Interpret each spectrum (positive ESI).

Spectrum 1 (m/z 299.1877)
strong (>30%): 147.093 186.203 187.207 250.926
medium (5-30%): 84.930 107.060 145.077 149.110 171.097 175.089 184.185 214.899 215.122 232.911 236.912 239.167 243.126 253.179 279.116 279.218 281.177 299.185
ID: Neutral losses: CH2O2 to 253.179. No formula scored well. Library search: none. Observed at 5.1 min.

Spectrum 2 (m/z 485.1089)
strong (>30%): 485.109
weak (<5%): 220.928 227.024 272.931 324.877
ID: Ion formula probably C22H22NaO11+. A better scan would help confirm this. Observed at 6.4 min.

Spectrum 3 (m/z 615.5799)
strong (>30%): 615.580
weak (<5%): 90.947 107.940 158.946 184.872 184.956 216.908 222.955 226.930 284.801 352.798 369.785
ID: Reads as inorganic or metal-containing ion. Observed at 9.2 min.

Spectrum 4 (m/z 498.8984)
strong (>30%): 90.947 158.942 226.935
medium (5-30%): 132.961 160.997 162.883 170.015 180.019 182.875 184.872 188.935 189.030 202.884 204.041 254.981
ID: Reads as inorganic or metal-containing ion. Observed at 9.8 min.

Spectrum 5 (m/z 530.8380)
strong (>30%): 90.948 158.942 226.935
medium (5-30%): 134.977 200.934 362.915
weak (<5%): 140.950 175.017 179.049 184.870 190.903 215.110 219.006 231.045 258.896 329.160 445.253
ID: Reads as inorganic or metal-containing ion. Observed at 9.8 min.

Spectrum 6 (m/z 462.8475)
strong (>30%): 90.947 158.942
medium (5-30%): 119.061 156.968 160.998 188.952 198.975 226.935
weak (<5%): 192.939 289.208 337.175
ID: Reads as inorganic or metal-containing ion. Observed at 9.8 min.

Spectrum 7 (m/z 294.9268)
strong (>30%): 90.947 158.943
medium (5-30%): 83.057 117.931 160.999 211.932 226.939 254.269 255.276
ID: Reads as inorganic or metal-containing ion. Observed at 9.8 min.

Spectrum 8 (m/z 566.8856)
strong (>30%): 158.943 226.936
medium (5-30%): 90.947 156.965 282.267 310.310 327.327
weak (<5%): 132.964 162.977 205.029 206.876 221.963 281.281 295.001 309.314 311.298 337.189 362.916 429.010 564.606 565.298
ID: Reads as inorganic or metal-containing ion. Observed at 9.9 min.

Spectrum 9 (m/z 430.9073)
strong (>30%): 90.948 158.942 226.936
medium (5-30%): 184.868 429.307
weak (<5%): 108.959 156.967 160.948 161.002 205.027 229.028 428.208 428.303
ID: Reads as inorganic or metal-containing ion. Observed at 10.0 min.

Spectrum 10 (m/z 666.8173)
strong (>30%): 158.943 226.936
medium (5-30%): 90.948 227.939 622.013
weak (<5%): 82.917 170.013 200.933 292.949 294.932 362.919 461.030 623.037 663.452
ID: Reads as inorganic or metal-containing ion. Observed at 10.0 min.

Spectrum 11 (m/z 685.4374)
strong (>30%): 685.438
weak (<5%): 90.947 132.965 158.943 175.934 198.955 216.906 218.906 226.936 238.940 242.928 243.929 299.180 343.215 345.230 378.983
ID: Ion formula probably C42H63NaO4P+. Another ion of the same compound would help confirm this. Observed at 10.1 min.

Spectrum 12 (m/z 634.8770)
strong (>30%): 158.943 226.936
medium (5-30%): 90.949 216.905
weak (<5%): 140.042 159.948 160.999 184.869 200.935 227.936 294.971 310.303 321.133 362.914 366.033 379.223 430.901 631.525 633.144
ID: Reads as inorganic or metal-containing ion. Observed at 10.1 min.

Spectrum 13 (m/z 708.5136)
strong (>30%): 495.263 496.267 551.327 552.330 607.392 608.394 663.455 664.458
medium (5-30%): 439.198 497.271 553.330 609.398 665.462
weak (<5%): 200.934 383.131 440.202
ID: Candidate ion formulas, none certain: C37H76NO7P2+ (91% of fragment height). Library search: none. Observed at 10.1 min.

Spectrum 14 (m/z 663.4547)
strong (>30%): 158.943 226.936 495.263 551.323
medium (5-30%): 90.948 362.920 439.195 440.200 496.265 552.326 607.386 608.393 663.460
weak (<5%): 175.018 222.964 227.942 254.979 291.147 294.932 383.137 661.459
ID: Ion formula C42H64O4P+; adduct and structure open. A better scan would help confirm this. Much of the strong signal is not assigned to this ion. Observed at 10.1 min.

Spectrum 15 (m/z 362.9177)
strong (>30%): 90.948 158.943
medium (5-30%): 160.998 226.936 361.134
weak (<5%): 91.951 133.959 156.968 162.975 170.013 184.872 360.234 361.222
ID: Reads as inorganic or metal-containing ion. Observed at 10.2 min.

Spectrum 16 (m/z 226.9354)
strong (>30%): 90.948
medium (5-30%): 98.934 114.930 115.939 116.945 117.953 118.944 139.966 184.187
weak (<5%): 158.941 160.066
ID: Reads as inorganic or metal-containing ion. Observed at 10.2 min.

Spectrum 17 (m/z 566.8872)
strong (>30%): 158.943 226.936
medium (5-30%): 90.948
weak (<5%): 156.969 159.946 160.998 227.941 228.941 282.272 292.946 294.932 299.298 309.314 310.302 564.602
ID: Reads as inorganic or metal-containing ion. Observed at 10.4 min.

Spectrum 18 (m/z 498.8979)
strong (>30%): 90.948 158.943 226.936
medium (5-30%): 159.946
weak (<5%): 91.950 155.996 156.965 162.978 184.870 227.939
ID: Reads as inorganic or metal-containing ion. Observed at 10.4 min.

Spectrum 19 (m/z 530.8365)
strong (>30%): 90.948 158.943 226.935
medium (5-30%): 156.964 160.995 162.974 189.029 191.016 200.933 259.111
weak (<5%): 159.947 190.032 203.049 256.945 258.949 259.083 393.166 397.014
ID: Reads as inorganic or metal-containing ion. Observed at 10.5 min.

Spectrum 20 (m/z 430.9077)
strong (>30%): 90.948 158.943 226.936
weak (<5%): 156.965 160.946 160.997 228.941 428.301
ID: Reads as inorganic or metal-containing ion. Observed at 10.5 min.

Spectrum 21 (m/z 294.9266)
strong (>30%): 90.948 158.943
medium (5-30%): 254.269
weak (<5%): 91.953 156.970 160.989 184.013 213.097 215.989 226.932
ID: Reads as inorganic or metal-containing ion. Observed at 10.7 min.

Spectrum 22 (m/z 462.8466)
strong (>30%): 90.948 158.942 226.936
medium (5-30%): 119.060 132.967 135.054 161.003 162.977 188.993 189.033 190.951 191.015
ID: Reads as inorganic or metal-containing ion. Observed at 10.7 min.

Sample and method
Acquired on: maXis
Method: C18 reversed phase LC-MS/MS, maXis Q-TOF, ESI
Run type: blank
Study: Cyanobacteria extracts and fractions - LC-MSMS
Keywords: Rivulariaceae, Cyanobacteria
